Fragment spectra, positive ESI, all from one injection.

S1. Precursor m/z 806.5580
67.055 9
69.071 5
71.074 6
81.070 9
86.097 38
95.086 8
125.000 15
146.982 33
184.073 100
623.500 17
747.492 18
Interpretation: Low-mass fragments fit 95.086 C7H11+, 86.097 C5H12N+, 81.070 C6H9+, 69.071 C5H9+, 67.055 C5H7+. Formula: undetermined. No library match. tR 11.2 min. CE 40.

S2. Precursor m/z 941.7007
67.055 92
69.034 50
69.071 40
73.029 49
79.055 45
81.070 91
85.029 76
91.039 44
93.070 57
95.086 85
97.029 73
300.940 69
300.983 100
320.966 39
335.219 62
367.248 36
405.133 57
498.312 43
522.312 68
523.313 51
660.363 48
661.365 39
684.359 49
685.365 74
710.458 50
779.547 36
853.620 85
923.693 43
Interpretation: Mass differences fit H2O to 923.693. Low-mass fragments fit 97.029 C5H5O2+, 95.086 C7H11+, 93.070 C7H9+, 91.039 C3H7O3+, 85.029 C4H5O2+, 81.070 C6H9+, 79.055 C6H7+, 73.029 C3H5O2+, 69.071 C5H9+, 69.034 C4H5O+, 67.055 C5H7+. Formula: undetermined. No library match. The spectrum may be mixed. tR 11.2 min. CE 40.

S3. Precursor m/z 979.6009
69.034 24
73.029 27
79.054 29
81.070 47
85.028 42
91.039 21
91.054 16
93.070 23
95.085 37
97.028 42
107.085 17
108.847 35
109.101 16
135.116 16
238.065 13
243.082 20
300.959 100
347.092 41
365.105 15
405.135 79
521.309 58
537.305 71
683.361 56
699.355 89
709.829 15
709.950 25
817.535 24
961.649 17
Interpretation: Low-mass fragments fit 109.101 C8H13+, 107.085 C8H11+, 95.085 C7H11+, 93.070 C7H9+, 91.054 C7H7+, 91.039 C3H7O3+, 85.028 C4H5O2+, 81.070 C6H9+, 79.054 C6H7+, 73.029 C3H5O2+, 69.034 C4H5O+. Often a marker: 91.054 (benzyl or tropylium); isomers are possible. Formula: undetermined. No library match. tR 11.2 min. CE 40.

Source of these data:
Source: Triticum aestivum
Instrument: Thermo Q Exactive HF-X Orbitrap
Material: grain
Extract: 80% methanol
Method: positive polarity, C18
Strain: Zhengmai 7698
Sample metadata: cultivar: ZM7698; sample source: wheat grains
Title: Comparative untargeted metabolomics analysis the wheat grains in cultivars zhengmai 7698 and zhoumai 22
